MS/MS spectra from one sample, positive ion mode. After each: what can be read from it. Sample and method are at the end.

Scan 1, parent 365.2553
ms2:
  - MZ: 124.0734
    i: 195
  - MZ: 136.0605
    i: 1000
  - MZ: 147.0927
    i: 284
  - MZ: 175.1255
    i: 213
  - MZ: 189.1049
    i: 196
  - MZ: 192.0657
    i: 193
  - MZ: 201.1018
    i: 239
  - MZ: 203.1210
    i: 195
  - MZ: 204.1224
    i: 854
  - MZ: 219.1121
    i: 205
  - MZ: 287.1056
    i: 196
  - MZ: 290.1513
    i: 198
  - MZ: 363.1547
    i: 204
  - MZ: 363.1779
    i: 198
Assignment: Composition C19H33N4O3+; not identified further. This scan alone may not settle the call. Elutes at 4.1 min.

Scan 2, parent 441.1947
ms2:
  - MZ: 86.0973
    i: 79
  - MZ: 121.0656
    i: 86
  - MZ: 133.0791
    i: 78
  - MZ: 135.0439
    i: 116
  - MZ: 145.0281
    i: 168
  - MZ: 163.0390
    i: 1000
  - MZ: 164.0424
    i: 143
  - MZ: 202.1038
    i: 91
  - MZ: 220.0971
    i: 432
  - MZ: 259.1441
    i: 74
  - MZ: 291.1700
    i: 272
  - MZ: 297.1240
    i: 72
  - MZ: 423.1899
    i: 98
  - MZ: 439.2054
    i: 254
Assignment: By mass alone: 121.0656 C8H9O+, 86.0973 C5H12N+. No confident formula. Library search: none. Elutes at 4.1 min.

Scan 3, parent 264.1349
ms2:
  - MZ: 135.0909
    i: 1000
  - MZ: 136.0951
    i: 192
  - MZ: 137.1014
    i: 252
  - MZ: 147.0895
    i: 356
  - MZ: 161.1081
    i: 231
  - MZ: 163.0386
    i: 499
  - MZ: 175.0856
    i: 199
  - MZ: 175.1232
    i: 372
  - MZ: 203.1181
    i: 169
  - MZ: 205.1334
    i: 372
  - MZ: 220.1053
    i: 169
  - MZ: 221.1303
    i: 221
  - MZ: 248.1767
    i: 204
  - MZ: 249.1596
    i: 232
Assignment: Losses from the precursor: HNCO to 221.1303, C5H7NO3 to 135.0909. Candidate ion formulas, none certain: C13H18N3O3+ (score 0.40, explains 68%). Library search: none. Elutes at 4.2 min.

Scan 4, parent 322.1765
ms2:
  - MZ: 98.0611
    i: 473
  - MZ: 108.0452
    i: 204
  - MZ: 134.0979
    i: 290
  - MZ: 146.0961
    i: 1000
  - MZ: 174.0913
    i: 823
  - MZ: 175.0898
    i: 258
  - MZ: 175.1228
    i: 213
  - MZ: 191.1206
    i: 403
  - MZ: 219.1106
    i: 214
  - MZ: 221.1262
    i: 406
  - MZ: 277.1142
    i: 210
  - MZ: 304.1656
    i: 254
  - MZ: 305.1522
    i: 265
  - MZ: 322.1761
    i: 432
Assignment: Ion C16H24N3O4+, likely [M+H]+ of C16H23N3O4; structure open. Confidence 0.72. Elutes at 4.2 min.
Annotated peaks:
- 98.0611 C5H8NO+
- 108.0452 C6H6NO+
- 146.0961 C10H12N+
- 174.0913 C11H12NO+
- 175.1228 C11H15N2+
- 304.1656 C16H22N3O3+ (H2O lost)
- 322.1761 C16H24N3O4+ precursor

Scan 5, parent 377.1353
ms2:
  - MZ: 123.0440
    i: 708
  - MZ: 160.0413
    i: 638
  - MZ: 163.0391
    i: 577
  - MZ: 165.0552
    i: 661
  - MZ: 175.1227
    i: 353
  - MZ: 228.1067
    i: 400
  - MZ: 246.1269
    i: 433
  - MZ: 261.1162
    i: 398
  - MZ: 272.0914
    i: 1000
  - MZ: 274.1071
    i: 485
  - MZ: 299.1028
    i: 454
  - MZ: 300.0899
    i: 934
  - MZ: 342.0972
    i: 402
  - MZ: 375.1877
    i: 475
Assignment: Ion formula probably C18H21N2O7+. This scan alone may not settle the call. Confidence 0.81. Elutes at 4.2 min.
Annotated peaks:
- 123.0440 C7H7O2+
- 163.0391 C9H7O3+
- 165.0552 C9H9O3+
- 175.1227 C11H15N2+
- 272.0914 C15H14NO4+
- 274.1071 C15H16NO4+
- 299.1028 C16H15N2O4+ (C2H6O3 lost)
- 342.0972 C18H16NO6+ (H2O + NH3 lost)

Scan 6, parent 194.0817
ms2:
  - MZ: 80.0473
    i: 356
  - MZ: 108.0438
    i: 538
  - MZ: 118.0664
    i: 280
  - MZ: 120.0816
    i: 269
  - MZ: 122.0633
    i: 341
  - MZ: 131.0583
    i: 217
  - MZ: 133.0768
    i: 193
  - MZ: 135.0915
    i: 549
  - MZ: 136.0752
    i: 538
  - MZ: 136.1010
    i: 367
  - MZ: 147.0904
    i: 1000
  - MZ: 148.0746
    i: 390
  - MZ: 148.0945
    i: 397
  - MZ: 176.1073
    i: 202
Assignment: Ion C10H12NO3+, likely [M+H]+ of C10H11NO3; structure open. Some main peaks are unassigned, so the spectrum may be mixed. Elutes at 4.2 min.

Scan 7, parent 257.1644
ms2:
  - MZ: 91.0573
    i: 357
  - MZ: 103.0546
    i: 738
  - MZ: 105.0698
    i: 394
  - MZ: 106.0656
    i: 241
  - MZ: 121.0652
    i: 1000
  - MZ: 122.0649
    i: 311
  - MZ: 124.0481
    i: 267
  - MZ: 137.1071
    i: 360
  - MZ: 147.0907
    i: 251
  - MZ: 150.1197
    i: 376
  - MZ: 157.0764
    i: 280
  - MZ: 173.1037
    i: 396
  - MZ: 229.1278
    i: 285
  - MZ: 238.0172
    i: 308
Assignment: Ion formula probably C16H21N2O+. Some main peaks are unassigned, so the spectrum may be mixed. Elutes at 4.2 min.

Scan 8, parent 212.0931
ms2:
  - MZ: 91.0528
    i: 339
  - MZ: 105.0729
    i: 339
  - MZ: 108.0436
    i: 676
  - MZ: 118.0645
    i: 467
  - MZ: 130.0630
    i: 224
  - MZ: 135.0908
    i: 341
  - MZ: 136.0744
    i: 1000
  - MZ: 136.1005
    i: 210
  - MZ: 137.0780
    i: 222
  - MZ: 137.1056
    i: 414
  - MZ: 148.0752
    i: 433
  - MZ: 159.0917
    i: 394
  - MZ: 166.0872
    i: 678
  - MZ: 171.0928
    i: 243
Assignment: Ion formula probably C10H14NO4+. This scan alone may not settle the call. Elutes at 4.2 min.

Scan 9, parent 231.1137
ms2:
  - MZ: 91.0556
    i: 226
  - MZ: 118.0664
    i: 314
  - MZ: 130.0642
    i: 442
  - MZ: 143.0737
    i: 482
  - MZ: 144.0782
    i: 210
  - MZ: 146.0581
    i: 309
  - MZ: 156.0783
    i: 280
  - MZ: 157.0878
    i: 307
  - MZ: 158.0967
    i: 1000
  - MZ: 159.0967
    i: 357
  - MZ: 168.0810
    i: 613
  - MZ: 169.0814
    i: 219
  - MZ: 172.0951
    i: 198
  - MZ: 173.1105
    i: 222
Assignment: Ion C13H15N2O2+, likely [M+H]+ of C13H14N2O2; structure open. Elutes at 4.2 min.

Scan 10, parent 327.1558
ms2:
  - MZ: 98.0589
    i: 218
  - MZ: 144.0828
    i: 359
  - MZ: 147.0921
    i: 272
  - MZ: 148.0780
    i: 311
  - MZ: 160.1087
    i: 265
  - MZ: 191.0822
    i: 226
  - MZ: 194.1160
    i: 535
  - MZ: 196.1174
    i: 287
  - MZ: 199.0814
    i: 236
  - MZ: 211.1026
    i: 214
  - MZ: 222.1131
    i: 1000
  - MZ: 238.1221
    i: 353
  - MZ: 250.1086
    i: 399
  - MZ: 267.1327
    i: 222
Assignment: Losses from the precursor: C6H12O6 to 147.0921. No confident formula. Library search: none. Elutes at 4.2 min.

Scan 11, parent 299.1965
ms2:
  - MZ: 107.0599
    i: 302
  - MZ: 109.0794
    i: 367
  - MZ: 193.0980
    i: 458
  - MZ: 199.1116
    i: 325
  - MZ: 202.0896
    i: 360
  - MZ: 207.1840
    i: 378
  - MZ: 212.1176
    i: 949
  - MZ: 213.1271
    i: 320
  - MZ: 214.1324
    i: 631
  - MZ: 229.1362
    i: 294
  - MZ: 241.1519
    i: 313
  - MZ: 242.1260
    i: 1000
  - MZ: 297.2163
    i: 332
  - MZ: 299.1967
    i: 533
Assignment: By mass alone: 107.0599 C6H7N2+. No confident formula. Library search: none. Elutes at 4.2 min.

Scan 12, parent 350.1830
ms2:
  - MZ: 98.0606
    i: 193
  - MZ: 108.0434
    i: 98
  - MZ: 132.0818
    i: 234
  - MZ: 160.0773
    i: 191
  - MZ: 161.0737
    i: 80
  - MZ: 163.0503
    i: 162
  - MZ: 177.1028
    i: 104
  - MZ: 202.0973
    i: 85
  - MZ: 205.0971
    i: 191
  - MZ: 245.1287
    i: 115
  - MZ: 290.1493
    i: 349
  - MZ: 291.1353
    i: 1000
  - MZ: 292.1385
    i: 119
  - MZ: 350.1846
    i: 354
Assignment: Ion C16H24N5O4+, likely [M+H]+ of C16H23N5O4; structure open. Confidence 0.79. Elutes at 4.2 min.
Annotated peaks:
- 98.0606 C5H8NO+
- 108.0434 C6H6NO+
- 132.0818 C9H10N+
- 163.0503 C8H7N2O2+
- 177.1028 C10H13N2O+
- 202.0973 C11H12N3O+
- 205.0971 C11H13N2O2+
- 245.1287 C14H17N2O2+
- 290.1493 C15H20N3O3+ (CH4N2O lost)
- 291.1353 C15H19N2O4+ (CH5N3 lost)
- 350.1846 C16H24N5O4+ precursor

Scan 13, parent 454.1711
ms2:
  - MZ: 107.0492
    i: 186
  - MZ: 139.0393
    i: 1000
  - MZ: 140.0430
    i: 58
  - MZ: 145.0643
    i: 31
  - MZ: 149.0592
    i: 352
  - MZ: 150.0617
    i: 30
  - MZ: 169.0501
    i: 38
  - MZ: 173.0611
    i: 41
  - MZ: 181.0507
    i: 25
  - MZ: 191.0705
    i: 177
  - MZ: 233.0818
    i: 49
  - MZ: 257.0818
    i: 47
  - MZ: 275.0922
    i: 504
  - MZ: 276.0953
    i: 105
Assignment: [M+NH4]+ of C21H24O10; probably OCC1OC(Oc2cc(O)c3c(c2)OC(c2ccc(O)cc2)C(O)C3)C(O)C(O)C1O or a near isomer. Class: Flavonoids. Confidence 0.88. Elutes at 4.3 min.
Structure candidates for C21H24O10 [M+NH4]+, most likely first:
- OCC1OC(Oc2cc(O)c3c(c2)OC(c2ccc(O)cc2)C(O)C3)C(O)C(O)C1O (0.24)
- O=C(Cc1ccc(O)cc1)Cc1c(O)cc(O)cc1OC1OC(CO)C(O)C(O)C1O (0.04)
- other (0.72)
Annotated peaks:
- 107.0492 C7H7O+
- 139.0393 C7H7O3+
- 149.0592 C9H9O2+
- 191.0705 C11H11O3+
- 233.0818 C13H13O4+
- 257.0818 C15H13O4+
- 275.0922 C15H15O5+

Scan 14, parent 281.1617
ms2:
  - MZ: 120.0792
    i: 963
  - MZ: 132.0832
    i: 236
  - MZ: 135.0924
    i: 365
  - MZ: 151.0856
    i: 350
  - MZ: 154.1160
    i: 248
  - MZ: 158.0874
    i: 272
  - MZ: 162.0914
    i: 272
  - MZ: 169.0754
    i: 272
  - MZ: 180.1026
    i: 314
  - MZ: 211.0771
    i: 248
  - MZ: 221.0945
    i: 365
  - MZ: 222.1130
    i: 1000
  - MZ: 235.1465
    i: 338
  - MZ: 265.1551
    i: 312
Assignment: No confident formula. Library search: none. Elutes at 4.3 min.

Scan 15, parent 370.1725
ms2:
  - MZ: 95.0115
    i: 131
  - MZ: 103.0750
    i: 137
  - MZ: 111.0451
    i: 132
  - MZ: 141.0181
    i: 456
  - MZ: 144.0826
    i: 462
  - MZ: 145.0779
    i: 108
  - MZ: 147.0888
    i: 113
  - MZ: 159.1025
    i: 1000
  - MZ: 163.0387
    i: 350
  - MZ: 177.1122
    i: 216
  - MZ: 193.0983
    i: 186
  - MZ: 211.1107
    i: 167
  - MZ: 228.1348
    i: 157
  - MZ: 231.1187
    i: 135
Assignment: By mass alone: 111.0451 C6H7O2+. No confident formula. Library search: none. Elutes at 4.3 min.

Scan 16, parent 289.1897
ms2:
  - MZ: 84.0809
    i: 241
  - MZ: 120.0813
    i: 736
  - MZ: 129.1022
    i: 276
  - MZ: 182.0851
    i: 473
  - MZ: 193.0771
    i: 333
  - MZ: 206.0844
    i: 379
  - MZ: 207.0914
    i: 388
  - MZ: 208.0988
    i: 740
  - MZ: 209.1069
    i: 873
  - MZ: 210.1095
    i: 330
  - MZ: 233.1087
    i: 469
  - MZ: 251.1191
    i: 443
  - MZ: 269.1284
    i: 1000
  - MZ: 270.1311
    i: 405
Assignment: By mass alone: 120.0813 C8H10N+, 84.0809 C5H10N+. Possible markers: 120.0813 (phenylalanine immonium), 84.0809 (lysine or pipecolate immonium). No confident formula. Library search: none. Elutes at 4.3 min.

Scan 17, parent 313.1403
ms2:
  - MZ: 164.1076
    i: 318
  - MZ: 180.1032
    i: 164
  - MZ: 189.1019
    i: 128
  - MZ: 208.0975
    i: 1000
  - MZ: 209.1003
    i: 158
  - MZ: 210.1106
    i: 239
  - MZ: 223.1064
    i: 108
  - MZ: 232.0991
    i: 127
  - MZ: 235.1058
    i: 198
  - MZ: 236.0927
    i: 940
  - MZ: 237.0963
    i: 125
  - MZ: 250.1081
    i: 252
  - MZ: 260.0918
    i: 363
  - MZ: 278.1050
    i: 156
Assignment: Ion C14H21N2O6+, likely [M+H]+ of C14H20N2O6; structure open. Confidence 0.74. Elutes at 4.3 min.
Annotated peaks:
- 164.1076 C10H14NO+
- 189.1019 C11H13N2O+
- 208.0975 C11H14NO3+
- 223.1064 C11H15N2O3+ (C3H6O3 lost)
- 235.1058 C12H15N2O3+ (C2H6O3 lost)
- 236.0927 C12H14NO4+ (C2H7NO2 lost)
- 250.1081 C13H16NO4+ (CH5NO2 lost)
- 260.0918 C14H14NO4+ (2 H2O + NH3 lost)

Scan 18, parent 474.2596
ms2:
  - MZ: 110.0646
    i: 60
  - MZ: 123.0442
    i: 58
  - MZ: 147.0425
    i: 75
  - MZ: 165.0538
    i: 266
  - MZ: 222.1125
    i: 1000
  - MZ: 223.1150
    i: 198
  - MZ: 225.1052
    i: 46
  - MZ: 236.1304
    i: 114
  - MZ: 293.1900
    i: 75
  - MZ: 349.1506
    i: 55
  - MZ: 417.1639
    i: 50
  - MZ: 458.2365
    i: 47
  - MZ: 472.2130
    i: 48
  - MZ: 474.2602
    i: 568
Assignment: [M+H]+ of C25H35N3O6; a weak lead is Di-dihydrocaffeoyl spermidine, O=C(CCc1ccc(O)c(O)c1)NCCCCNCCCNC(=O)CCc1ccc(O)c(O)c1 or something close to it. Confidence 0.58. Elutes at 4.3 min.
Structure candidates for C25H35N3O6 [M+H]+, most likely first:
- Di-dihydrocaffeoyl spermidine, O=C(CCc1ccc(O)c(O)c1)NCCCCNCCCNC(=O)CCc1ccc(O)c(O)c1 (0.38)
- NCCCN(CCCCNC(=O)CCc1ccc(O)c(O)c1)C(=O)CCc1ccc(O)c(O)c1 (0.06)
- NCCCCN(CCCNC(=O)CCc1ccc(O)c(O)c1)C(=O)CCc1ccc(O)c(O)c1 (0.04)
- other (0.52)
Annotated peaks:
- 123.0442 C7H7O2+
- 165.0538 C9H9O3+
- 222.1125 C12H16NO3+
- 236.1304 C16H16N2+•
- 293.1900 C21H25O+
- 474.2602 C25H36N3O6+ precursor

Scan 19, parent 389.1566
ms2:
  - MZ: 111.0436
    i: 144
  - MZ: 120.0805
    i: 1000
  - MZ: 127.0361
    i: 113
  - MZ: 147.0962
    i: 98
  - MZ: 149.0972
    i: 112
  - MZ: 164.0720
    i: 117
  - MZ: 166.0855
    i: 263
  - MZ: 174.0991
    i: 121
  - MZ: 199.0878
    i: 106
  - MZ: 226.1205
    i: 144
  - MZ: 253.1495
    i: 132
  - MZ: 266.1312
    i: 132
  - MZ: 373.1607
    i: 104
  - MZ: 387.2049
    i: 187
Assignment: By mass alone: 149.0972 C10H13O+, 120.0805 C8H10N+. Possible markers: 120.0805 (phenylalanine immonium). No confident formula. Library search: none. Elutes at 4.4 min.

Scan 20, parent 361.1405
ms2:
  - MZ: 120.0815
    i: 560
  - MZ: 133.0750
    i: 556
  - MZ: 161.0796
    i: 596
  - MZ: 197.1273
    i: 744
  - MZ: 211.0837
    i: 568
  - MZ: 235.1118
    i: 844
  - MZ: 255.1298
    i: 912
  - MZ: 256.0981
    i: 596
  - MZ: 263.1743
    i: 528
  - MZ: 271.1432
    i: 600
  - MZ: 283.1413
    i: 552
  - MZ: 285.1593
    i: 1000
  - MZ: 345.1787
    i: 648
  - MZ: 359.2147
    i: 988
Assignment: Ion formula probably C18H21N2O6+. This scan alone may not settle the call. Confidence 0.71. Elutes at 4.4 min.
Annotated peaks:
- 120.0815 C8H10N+
- 133.0750 C8H9N2+
- 161.0796 C7H13O4+
- 197.1273 C10H17N2O2+
- 211.0837 C10H13NO4+•
- 235.1118 C17H15O+
- 256.0981 C15H14NO3+
- 271.1432 C16H19N2O2+ (C2H2O4 lost)

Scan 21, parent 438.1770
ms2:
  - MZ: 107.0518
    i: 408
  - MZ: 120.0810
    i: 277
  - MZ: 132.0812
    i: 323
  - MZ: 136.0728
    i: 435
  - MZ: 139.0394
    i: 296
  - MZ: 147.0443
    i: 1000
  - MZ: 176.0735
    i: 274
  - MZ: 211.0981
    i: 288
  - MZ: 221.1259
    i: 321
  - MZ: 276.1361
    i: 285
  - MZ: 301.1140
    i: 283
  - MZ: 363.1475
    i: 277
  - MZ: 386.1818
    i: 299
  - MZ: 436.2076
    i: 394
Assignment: By mass alone: 132.0812 C9H10N+, 120.0810 C8H10N+. Possible markers: 120.0810 (phenylalanine immonium). No confident formula. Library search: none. Elutes at 4.4 min.

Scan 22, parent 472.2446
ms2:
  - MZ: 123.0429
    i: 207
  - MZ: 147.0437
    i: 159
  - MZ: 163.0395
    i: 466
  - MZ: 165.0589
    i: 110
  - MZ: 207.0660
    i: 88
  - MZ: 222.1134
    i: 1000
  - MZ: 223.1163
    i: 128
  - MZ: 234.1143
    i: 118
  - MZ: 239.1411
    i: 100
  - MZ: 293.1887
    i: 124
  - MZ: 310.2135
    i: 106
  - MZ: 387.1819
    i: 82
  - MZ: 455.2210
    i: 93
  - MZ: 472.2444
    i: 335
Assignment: [M+H]+ of C25H33N3O6; best candidate, uncertain: O=C(C=Cc1ccc(O)c(O)c1)NCCCCNCCCNC(=O)CCc1ccc(O)c(O)c1. Class: Phenols. Confidence 0.57. Elutes at 4.5 min.
Structure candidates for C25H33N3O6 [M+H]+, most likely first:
- O=C(C=Cc1ccc(O)c(O)c1)NCCCCNCCCNC(=O)CCc1ccc(O)c(O)c1 (0.57)
- other (0.43)
Annotated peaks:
- 147.0437 C9H7O2+
- 163.0395 C9H7O3+
- 207.0660 C11H11O4+
- 222.1134 C12H16NO3+
- 234.1143 C16H14N2+•
- 293.1887 C21H25O+
- 310.2135 C16H28N3O3+
- 387.1819 C22H27O6+ (C3H7N3 lost)
- 472.2444 C25H34N3O6+ precursor

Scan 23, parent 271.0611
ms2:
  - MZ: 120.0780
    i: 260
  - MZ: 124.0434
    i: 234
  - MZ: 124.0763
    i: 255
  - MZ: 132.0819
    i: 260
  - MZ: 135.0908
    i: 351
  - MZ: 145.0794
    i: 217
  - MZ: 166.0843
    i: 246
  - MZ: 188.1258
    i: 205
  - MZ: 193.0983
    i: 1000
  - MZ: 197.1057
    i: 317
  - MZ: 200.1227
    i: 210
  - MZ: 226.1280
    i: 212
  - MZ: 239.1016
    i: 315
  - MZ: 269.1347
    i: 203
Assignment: Ion formula probably C15H11O5+. This scan alone may not settle the call. Some main peaks are unassigned, so the spectrum may be mixed. Elutes at 4.5 min.

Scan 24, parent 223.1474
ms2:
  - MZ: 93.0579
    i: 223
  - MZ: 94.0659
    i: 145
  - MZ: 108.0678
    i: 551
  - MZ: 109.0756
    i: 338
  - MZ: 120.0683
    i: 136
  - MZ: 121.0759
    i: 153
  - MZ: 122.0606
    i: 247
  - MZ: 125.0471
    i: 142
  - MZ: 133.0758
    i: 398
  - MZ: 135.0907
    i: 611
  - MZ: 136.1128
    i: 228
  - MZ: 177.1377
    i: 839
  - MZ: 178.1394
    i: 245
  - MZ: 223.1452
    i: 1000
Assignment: No confident formula. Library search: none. Elutes at 4.5 min.

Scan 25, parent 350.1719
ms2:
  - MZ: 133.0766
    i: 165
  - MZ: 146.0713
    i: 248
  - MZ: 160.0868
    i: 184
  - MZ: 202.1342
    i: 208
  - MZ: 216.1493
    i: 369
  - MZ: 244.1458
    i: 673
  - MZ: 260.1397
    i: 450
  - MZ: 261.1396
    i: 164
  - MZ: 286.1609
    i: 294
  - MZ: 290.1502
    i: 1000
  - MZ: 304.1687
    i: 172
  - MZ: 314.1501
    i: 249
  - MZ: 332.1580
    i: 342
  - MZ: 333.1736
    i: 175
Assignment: Ion C17H24N3O5+, likely [M+H]+ of C17H23N3O5; structure open. This scan alone may not settle the call. Confidence 0.80. Elutes at 4.5 min.
Annotated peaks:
- 133.0766 C8H9N2+
- 146.0713 C8H8N3+
- 160.0868 C9H10N3+
- 202.1342 C12H16N3+
- 216.1493 C13H18N3+
- 260.1397 C14H18N3O2+ (C3H6O3 lost)
- 290.1502 C15H20N3O3+ (C2H4O2 lost)
- 314.1501 C17H20N3O3+ (2 H2O lost)
- 332.1580 C17H22N3O4+ (H2O lost)

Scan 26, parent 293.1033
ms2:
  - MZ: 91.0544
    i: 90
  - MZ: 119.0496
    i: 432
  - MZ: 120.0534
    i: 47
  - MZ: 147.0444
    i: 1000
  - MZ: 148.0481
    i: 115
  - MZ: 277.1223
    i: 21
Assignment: Composition C15H17O6+; not identified further. Class: Cinnamic acids and derivatives. This scan alone may not settle the call. Confidence 0.95. Elutes at 4.5 min.
Structure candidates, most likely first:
- O=C(C=Cc1ccc(O)cc1)OC1COC2C(O)COC12 as [M+H]+ (0.12)
- CC1OC(O)C(OC(=O)C=Cc2ccc(O)cc2)C(O)C1O as [M+H-H2O]+ (in silico) (0.06)
- other (0.82)
Annotated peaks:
- 91.0544 C7H7+
- 119.0496 C8H7O+
- 147.0444 C9H7O2+

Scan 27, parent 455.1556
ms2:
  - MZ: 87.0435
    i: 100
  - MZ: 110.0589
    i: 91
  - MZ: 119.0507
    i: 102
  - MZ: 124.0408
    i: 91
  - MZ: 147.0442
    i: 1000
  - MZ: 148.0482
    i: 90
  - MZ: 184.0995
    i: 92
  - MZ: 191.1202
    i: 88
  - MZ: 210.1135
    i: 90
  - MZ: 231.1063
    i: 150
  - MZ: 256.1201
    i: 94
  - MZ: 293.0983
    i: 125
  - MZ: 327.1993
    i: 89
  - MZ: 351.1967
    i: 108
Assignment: By mass alone: 87.0435 C4H7O2+. No confident formula. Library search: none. Elutes at 4.6 min.

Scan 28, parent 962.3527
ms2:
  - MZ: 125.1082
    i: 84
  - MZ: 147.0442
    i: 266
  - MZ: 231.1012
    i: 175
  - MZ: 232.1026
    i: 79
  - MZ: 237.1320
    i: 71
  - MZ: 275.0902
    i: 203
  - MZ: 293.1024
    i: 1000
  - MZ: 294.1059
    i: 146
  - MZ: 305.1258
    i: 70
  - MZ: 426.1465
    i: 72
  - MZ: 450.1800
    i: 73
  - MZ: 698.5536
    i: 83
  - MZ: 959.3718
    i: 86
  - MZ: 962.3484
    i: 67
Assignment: Ion C42H60NO24+, likely [2M+NH4]+ of C21H28O12; structure open. Another ion of the same compound would help confirm this. Confidence 0.75. Elutes at 4.6 min.
Annotated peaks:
- 147.0442 C9H7O2+
- 231.1012 C14H15O3+
- 237.1320 C10H21O6+
- 275.0902 C15H15O5+
- 293.1024 C15H17O6+
- 450.1800 C15H32NO14+
- 962.3484 C42H60NO24+ precursor

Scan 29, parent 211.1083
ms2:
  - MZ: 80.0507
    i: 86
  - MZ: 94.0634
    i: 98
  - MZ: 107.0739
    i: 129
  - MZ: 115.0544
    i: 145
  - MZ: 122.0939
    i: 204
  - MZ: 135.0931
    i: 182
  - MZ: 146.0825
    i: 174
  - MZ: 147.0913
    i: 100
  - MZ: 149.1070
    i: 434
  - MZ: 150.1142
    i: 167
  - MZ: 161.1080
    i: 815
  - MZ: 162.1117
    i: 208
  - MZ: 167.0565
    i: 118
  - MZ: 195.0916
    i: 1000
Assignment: Ion formula probably C10H15N2O3+. Elutes at 4.6 min.

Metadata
Species: Solanum tuberosum
Acquired on: maXis Impact
Study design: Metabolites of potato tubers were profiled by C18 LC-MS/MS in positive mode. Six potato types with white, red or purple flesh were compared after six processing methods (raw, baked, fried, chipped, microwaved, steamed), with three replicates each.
Material: potato tuber
Flesh color: Red
Strain: All Red
Method: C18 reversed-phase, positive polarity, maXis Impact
Treatment: Fries
Study: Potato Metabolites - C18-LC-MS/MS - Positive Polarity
Keywords: Potato metabolites
